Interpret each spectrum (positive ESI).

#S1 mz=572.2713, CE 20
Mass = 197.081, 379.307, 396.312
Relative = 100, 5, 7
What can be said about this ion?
Likely formula C27H38O12 ([M+NH4]+, ion C27H42NO12+). This scan alone may not settle the call. Confidence 0.87.
Annotated peaks: 197.081 C10H13O4+

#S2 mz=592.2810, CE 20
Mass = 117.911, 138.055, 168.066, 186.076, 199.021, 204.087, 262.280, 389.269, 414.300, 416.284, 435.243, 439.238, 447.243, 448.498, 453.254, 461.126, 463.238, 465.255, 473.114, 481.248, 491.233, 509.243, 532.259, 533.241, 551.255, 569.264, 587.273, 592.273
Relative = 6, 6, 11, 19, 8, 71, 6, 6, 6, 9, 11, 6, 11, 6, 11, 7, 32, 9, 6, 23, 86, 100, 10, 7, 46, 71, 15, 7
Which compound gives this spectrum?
Neutral losses: C5H7NO3 to 463.238. Fragments with one fitting formula: 168.066 C8H10NO3+, 138.055 C7H8NO2+.

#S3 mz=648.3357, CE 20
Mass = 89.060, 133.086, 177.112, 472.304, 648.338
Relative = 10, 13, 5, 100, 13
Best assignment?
Tentative composition C32H51NNaO11+. Confidence 0.66.
Annotated peaks: 89.060 C4H9O2+; 133.086 C6H13O3+; 177.112 C8H17O4+; 472.304 C26H43NNaO5+; 648.338 precursor

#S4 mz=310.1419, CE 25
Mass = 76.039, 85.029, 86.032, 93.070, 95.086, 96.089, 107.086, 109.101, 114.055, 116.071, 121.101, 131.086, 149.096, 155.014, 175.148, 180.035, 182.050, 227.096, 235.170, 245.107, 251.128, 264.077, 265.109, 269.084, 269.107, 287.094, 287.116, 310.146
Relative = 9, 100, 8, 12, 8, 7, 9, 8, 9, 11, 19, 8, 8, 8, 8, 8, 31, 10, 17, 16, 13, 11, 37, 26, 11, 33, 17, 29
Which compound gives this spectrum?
Fragments with one fitting formula: 149.096 C10H13O+, 131.086 C10H11+, 121.101 C9H13+, 116.071 C5H10NO2+, 114.055 C5H8NO2+, 109.101 C8H13+, 107.086 C8H11+, 95.086 C7H11+, 93.070 C7H9+, 85.029 C4H5O2+, 76.039 C2H6NO2+.

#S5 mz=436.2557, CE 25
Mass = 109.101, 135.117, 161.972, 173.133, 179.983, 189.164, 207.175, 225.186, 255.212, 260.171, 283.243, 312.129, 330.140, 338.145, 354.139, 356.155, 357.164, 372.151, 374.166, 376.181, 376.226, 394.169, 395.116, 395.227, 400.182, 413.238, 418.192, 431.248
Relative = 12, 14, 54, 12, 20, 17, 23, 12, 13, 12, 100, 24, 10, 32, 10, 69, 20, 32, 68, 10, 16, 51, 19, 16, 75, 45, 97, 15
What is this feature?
Ion formula C20H38NO9+; adduct and structure open. This scan alone may not settle the call. Some main peaks are unassigned, so the spectrum may be mixed.

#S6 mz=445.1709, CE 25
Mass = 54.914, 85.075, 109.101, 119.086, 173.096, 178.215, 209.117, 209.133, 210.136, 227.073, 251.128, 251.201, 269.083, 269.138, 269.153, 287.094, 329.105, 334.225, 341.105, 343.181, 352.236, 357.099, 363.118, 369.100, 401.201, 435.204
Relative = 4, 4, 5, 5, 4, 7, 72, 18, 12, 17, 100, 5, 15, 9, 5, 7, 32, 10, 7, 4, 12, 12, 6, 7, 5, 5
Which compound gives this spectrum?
Tentative composition C20H29O11+. Confidence 0.81.
Annotated peaks: 109.101 C8H13+; 119.086 C9H11+; 173.096 C12H13O+; 209.117 C12H17O3+; 209.133 C16H17+; 251.128 C14H19O4+; 251.201 C16H27O2+; 269.153 C18H21O2+

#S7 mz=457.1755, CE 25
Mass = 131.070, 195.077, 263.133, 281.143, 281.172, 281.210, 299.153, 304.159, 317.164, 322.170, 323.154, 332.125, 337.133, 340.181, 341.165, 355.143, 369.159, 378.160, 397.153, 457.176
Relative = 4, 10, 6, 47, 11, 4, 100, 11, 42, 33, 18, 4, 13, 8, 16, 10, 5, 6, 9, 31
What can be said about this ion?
Candidate ion formulas, none certain: C19H29N4O7S+ (93% of fragment height). Neutral losses: C6H8O6 to 281.143.

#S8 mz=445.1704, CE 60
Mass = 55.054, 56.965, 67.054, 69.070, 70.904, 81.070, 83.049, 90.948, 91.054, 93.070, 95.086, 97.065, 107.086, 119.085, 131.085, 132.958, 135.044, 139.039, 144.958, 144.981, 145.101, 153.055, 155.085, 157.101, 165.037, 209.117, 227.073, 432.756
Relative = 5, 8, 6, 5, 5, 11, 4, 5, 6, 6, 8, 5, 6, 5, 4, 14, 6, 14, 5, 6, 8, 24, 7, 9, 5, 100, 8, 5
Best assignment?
Tentative composition C20H29O11+. Confidence 0.80.
Annotated peaks: 55.054 C4H7+; 67.054 C5H7+; 69.070 C5H9+; 81.070 C6H9+; 83.049 C5H7O+; 91.054 C7H7+; 93.070 C7H9+; 95.086 C7H11+; 97.065 C6H9O+; 107.086 C8H11+; 119.085 C9H11+; 131.085 C10H11+; 135.044 C8H7O2+; 139.039 C7H7O3+; 145.101 C11H13+; 153.055 C8H9O3+; 155.085 C12H11+; 157.101 C12H13+; 209.117 C12H17O3+

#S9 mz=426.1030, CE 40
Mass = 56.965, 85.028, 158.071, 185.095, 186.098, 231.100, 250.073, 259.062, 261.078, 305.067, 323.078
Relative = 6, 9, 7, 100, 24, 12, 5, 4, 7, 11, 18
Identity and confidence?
Fragments with one fitting formula: 158.071 C9H8N3+, 85.028 C4H5O2+.

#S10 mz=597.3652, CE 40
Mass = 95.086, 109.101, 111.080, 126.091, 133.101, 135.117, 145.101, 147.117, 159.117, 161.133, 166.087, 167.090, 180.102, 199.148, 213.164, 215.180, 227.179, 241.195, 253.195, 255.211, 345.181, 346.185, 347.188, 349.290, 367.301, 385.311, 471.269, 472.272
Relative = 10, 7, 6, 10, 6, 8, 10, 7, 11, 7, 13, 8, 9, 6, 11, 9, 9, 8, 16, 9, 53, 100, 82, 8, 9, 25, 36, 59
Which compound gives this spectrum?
Ion formula C32H53O10+; adduct and structure open. This scan alone may not settle the call.

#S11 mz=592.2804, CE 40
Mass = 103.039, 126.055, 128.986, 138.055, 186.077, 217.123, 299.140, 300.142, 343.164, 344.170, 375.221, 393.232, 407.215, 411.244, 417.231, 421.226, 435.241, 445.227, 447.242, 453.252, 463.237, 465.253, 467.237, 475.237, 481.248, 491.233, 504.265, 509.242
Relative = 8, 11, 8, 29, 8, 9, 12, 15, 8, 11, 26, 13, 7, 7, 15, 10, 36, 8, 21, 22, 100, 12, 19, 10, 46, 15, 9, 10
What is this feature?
Neutral losses: C5H7NO3 to 463.237. Fragments with one fitting formula: 138.055 C7H8NO2+, 126.055 C6H8NO2+, 103.039 C4H7O3+.

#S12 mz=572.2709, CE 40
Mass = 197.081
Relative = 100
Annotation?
Likely formula C27H38O12 ([M+NH4]+, ion C27H42NO12+). Confidence 0.78.
Annotated peaks: 197.081 C10H13O4+

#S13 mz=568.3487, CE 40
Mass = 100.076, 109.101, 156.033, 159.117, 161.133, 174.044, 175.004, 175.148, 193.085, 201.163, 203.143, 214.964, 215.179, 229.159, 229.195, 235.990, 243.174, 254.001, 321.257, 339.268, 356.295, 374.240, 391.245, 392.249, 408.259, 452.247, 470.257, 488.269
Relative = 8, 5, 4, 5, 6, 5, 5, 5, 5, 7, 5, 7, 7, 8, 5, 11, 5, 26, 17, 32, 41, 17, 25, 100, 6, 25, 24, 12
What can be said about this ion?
Ion formula C30H50NO9+; adduct and structure open. This scan alone may not settle the call.

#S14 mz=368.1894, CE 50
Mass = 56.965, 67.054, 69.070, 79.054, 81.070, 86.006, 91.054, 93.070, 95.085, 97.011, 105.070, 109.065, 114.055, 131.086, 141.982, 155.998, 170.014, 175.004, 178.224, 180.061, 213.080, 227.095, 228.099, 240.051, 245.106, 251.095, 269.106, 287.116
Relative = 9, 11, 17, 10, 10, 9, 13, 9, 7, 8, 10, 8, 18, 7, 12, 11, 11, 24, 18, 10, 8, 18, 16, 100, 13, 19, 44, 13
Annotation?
Ion formula C19H30NO4S+; adduct and structure open. This scan alone may not settle the call.

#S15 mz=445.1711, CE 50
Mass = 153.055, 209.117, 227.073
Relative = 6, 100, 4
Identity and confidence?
Tentative composition C20H29O11+. Confidence 0.80.
Annotated peaks: 153.055 C8H9O3+; 209.117 C12H17O3+

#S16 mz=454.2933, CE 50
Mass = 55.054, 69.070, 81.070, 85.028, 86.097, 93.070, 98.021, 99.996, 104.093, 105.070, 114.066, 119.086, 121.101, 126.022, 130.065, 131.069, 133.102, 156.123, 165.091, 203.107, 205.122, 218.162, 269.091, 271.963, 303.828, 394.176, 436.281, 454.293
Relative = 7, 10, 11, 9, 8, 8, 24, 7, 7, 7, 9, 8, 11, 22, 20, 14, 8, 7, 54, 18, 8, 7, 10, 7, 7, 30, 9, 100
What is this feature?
Fragments with one fitting formula: 165.091 C10H13O2+, 133.102 C10H13+, 130.065 C9H8N+, 121.101 C9H13+, 119.086 C9H11+, 114.066 C4H8N3O+, 105.070 C8H9+, 93.070 C7H9+, 86.097 C5H12N+, 85.028 C4H5O2+, 81.070 C6H9+, 69.070 C5H9+, 55.054 C4H7+. Commonly read as 130.065 (indole methylene), 86.097 (leucine or isoleucine immonium), though other structures fit.

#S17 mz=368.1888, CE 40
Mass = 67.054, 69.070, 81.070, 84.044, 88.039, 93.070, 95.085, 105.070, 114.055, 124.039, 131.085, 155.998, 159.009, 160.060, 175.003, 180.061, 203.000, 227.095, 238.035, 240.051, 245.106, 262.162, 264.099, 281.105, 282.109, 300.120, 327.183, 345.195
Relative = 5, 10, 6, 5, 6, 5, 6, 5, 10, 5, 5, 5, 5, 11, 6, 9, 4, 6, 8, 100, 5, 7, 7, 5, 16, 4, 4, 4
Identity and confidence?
Ion formula C19H30NO4S+; adduct and structure open. This scan alone may not settle the call. Some main peaks are unassigned, so the spectrum may be mixed.

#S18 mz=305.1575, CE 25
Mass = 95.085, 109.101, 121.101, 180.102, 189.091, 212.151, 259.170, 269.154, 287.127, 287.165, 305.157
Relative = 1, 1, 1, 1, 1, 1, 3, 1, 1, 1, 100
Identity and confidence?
Ion formula C12H26NaO7+; adduct and structure open. Another ion of the same compound would help confirm this.

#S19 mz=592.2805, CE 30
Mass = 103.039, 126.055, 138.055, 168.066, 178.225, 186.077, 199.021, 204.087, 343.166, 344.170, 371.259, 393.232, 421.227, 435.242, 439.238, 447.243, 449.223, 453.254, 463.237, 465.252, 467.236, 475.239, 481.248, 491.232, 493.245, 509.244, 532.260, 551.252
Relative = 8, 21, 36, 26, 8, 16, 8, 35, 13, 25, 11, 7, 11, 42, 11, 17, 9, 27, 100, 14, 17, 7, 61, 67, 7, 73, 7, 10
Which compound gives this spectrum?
Neutral losses: C5H7NO3 to 463.237. Fragments with one fitting formula: 168.066 C8H10NO3+, 138.055 C7H8NO2+, 126.055 C6H8NO2+, 103.039 C4H7O3+.

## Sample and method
Study organism: Homo sapiens
Title: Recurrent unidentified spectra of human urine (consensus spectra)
